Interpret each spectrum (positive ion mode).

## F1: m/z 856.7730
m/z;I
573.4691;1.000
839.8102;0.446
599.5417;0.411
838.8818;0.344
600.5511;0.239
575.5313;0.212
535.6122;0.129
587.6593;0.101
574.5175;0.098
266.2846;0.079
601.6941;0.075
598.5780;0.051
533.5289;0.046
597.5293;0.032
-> Best ion formula, uncertain: C55H102NO5+. Elutes at 71.3 min.

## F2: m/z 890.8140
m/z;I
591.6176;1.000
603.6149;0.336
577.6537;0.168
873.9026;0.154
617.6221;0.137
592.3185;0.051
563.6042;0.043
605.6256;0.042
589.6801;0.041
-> The ion is C56H108NO6+. This scan alone may not settle the call. Elutes at 71.8 min.

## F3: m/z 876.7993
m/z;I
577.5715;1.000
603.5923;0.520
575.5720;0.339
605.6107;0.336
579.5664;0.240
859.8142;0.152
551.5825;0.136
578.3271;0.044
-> The ion is C55H106NO6+. This scan alone may not settle the call. Elutes at 71.8 min.

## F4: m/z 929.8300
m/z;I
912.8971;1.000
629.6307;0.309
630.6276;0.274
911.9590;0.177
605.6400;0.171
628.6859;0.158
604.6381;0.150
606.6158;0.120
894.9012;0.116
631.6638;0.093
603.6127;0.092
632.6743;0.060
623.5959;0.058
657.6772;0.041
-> Best ion formula, uncertain: C58H109N2O6+. This ion alone may not settle the call. Elutes at 71.2 min.

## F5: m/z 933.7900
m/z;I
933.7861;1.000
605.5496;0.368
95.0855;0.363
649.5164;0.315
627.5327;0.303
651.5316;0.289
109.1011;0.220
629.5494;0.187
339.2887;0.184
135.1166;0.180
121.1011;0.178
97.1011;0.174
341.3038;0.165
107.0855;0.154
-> Best ion formula, uncertain: C59H106NaO6+. Elutes at 72.0 min.
Fragment ions: 95.0855: C7H11+; 97.1011: C7H13+; 107.0855: C8H11+; 109.1011: C8H13+; 121.1011: C9H13+; 135.1166: C10H15+; 339.2887: C21H39O3+; 341.3038: C21H41O3+; 649.5164: C41H70NaO4+; 933.7861: precursor

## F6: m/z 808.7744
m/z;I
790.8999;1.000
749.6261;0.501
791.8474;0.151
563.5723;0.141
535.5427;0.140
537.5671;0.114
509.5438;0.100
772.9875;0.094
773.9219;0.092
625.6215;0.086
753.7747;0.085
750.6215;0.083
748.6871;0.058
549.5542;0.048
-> Best ion formula, uncertain: C51H102NO5+. Much of the strong signal is not assigned to this ion. Elutes at 72.0 min.

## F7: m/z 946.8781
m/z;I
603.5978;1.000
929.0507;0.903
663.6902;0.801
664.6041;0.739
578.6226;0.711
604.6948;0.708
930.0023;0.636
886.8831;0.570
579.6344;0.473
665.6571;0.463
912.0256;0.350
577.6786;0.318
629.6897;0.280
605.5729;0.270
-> Best ion formula, uncertain: C60H116NO6+. Elutes at 71.5 min.

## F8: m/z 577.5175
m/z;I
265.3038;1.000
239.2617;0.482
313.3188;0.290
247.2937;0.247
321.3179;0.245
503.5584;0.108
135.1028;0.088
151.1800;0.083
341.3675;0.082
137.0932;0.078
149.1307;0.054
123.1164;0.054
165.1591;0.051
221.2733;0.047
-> The ion is C37H69O4+. This scan alone may not settle the call. Elutes at 71.6 min.

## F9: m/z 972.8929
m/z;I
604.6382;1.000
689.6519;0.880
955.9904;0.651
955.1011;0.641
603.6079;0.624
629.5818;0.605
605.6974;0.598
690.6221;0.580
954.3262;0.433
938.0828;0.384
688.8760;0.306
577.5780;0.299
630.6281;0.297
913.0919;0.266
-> Best ion formula, uncertain: C62H118NO6+. Elutes at 71.6 min.

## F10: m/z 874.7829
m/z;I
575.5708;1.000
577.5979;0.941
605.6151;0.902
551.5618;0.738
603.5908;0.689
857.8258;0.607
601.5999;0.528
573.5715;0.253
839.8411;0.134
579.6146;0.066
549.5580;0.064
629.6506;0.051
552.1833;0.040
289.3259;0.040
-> Best ion formula, uncertain: C55H104NO6+. Elutes at 71.2 min.

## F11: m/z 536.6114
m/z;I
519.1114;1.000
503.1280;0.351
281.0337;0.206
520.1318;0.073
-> Best ion formula, uncertain: C37H78N+. Elutes at 71.3 min.

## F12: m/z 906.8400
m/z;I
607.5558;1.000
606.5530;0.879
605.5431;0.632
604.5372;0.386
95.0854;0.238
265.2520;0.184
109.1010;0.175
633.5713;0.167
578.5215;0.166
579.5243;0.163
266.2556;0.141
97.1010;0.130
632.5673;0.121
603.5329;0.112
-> Fragments with one fitting formula: 109.1010 C8H13+, 97.1010 C7H13+, 95.0854 C7H11+. Formula: undetermined. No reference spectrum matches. Elutes at 72.1 min.

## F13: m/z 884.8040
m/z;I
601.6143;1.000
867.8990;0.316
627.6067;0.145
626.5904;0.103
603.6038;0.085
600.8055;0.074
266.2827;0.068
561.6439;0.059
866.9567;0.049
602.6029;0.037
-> Best ion formula, uncertain: C57H106NO5+. Elutes at 71.9 min.
Fragment ions: 266.2827: C18H36N+; 627.6067: C43H79O2+

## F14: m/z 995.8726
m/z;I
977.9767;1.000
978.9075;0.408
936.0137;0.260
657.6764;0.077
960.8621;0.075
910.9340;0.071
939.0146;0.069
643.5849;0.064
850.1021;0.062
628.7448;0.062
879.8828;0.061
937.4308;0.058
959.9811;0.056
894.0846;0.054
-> Best ion formula, uncertain: C63H115N2O6+. This ion alone may not settle the call. Elutes at 71.9 min.

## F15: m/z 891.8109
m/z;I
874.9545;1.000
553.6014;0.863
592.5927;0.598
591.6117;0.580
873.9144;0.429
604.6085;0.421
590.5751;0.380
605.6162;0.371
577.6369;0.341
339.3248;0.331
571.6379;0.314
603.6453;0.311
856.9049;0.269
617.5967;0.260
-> Best ion formula, uncertain: C55H107N2O6+. This ion alone may not settle the call. Elutes at 71.5 min.

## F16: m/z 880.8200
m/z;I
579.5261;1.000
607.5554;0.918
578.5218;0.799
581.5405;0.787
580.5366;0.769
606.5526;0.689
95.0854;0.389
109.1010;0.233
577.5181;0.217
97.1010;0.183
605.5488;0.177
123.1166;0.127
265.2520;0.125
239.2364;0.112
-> Fragments with one fitting formula: 123.1166 C9H15+, 109.1010 C8H13+, 97.1010 C7H13+, 95.0854 C7H11+. Formula: undetermined. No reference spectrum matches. Elutes at 72.1 min.

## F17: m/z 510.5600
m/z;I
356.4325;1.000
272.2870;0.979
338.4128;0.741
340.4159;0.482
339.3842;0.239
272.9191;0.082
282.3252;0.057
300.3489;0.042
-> The ion is C34H72NO+. This scan alone may not settle the call. Much of the strong signal is not assigned to this ion. Elutes at 71.7 min.

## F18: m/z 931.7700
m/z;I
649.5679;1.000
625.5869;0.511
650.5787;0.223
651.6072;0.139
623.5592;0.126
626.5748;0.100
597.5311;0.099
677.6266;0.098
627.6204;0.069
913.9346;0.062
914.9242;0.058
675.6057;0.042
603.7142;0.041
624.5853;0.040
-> The ion is C59H104NaO6+. This scan alone may not settle the call. Elutes at 71.3 min.

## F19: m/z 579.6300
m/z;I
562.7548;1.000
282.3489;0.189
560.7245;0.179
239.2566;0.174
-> Likely inorganic or metal-containing ion. Elutes at 72.0 min.

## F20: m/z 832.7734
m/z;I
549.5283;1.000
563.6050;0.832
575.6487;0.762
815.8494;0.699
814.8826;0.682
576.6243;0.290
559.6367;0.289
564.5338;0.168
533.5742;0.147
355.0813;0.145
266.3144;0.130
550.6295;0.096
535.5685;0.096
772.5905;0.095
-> Best ion formula, uncertain: C53H102NO5+. Elutes at 71.7 min.

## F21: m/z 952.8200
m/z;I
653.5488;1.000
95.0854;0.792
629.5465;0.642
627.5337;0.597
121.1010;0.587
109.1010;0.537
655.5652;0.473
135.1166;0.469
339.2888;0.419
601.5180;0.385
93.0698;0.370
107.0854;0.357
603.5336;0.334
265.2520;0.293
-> Best ion formula, uncertain: C61H108NO6+. The selected precursor is its M+2 isotope peak. Elutes at 71.2 min.

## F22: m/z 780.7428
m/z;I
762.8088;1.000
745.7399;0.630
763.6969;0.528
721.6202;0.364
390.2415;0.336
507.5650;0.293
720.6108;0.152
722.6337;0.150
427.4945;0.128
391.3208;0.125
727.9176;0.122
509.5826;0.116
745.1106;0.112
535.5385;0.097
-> Best ion formula, uncertain: C49H98NO5+. Much of the strong signal is not assigned to this ion. Elutes at 71.3 min.

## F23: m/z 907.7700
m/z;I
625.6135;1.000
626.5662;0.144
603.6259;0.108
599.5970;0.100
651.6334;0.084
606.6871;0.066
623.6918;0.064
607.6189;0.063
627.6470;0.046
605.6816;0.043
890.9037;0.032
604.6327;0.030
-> Best ion formula, uncertain: C57H104NaO6+. Elutes at 71.7 min.
Fragment ions: 599.5970: C38H79O4+; 607.6189: C44H79+; 625.6135: C40H81O4+

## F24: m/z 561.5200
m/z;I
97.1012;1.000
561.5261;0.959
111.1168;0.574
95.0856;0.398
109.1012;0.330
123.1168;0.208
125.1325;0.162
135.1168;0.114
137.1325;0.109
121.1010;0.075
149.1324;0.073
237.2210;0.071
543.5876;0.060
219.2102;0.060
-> Fragments with one fitting formula: 149.1324 C11H17+, 137.1325 C10H17+, 135.1168 C10H15+, 125.1325 C9H17+, 123.1168 C9H15+, 121.1010 C9H13+, 111.1168 C8H15+, 109.1012 C8H13+, 97.1012 C7H13+, 95.0856 C7H11+. Candidate ion formulas, none certain: C32H69N2O5+ (94% of fragment height). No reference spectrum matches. Elutes at 72.1 min.

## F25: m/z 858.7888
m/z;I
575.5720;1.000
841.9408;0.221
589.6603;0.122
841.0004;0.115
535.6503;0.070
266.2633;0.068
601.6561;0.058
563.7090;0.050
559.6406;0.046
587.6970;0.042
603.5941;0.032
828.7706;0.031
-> Best ion formula, uncertain: C55H104NO5+. This ion alone may not settle the call. Elutes at 71.8 min.

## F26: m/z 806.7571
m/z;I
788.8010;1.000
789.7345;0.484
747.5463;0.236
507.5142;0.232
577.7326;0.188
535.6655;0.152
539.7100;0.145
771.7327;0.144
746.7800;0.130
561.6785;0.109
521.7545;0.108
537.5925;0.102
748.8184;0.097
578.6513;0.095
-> Best ion formula, uncertain: C51H100NO5+. Elutes at 71.3 min.

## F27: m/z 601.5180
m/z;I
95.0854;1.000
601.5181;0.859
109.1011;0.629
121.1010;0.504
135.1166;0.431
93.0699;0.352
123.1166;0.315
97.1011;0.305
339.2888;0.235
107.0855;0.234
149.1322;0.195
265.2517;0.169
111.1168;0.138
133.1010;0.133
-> Likely formula C39H70O5 ([M+H-H2O]+, ion C39H69O4+). Elutes at 72.1 min.
Fragment ions: 93.0699: C7H9+; 95.0854: C7H11+; 97.1011: C7H13+; 107.0855: C8H11+; 109.1011: C8H13+; 111.1168: C8H15+; 121.1010: C9H13+; 123.1166: C9H15+; 133.1010: C10H13+; 135.1166: C10H15+; 149.1322: C11H17+; 265.2517: C18H33O+; 339.2888: C21H39O3+; 601.5181: precursor

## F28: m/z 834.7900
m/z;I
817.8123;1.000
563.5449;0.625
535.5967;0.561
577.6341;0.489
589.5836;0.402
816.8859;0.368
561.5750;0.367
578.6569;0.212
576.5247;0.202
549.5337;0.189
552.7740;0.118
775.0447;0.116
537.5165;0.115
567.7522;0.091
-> Best ion formula, uncertain: C53H104NO5+. Elutes at 72.0 min.

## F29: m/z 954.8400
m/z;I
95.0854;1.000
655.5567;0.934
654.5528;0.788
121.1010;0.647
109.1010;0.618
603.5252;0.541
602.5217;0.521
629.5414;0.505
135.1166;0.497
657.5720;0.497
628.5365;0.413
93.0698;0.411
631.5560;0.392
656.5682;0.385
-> The ion is C61H110NO6+. Likely class: Glycerolipids. The selected precursor is its M+2 isotope peak. Elutes at 71.3 min.

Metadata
Source: Homo sapiens
MS platform: LTQ Orbitrap Velos
Sample metadata: material: primary human airway epithelial cells; time: 0 h; treatment: icMERS-CoV infection; method: lipidomics, positive mode, LTQ Orbitrap Velos, HSS T3 column; extract: MPLEx chloroform/methanol, organic phase
Dataset: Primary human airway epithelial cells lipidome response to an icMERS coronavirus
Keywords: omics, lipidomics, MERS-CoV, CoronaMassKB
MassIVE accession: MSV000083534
